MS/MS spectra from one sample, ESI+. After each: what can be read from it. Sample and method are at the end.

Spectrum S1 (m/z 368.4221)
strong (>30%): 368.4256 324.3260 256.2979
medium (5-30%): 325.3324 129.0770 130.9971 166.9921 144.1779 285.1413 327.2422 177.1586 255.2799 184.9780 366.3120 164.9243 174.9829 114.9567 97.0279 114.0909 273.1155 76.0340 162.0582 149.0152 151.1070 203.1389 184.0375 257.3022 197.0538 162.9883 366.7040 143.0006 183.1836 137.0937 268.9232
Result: Ion formula probably C25H54N+. A better scan would help confirm this. Some main peaks are unassigned, so the spectrum may be mixed. Retention time: 8.2 min.

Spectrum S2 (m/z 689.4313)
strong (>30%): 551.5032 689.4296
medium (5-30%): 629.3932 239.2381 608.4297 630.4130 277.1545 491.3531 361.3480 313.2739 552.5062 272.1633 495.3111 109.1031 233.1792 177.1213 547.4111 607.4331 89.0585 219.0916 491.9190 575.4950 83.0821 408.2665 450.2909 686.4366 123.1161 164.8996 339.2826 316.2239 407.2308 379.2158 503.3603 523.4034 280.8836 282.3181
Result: By mass alone: 123.1161 C9H15+, 89.0585 C4H9O2+. Retention time: 9.0 min.

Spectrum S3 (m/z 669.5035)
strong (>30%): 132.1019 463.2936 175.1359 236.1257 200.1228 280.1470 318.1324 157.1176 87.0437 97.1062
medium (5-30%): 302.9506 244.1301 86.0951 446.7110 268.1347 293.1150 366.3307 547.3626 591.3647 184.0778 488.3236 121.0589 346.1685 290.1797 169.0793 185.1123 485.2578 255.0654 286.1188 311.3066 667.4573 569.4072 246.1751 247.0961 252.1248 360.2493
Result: By mass alone: 87.0437 C4H7O2+, 86.0951 C5H12N+. Retention time: 9.7 min.

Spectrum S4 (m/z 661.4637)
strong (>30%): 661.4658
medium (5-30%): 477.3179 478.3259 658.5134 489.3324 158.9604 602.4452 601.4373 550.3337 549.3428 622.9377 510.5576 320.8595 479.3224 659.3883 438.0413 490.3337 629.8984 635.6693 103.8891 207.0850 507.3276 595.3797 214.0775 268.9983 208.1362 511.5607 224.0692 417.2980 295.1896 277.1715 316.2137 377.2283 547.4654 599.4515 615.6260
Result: Ion formula probably C37H66NaO8+. Retention time: 11.2 min.

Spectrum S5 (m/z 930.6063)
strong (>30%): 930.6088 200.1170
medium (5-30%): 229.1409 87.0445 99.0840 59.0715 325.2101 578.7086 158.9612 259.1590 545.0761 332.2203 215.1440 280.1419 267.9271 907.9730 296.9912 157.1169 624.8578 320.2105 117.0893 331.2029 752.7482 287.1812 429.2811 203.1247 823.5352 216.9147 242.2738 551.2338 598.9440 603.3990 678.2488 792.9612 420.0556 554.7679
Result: Ion formula probably C49H89NO13P+. Retention time: 12.0 min.

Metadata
Organism: Pseudomonas aeruginosa
Instrument: maXis
Preparation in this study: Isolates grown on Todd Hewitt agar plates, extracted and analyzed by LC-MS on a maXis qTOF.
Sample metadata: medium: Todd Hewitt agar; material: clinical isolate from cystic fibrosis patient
Dataset: CF Strains Todd Hewitt Agar
Accession: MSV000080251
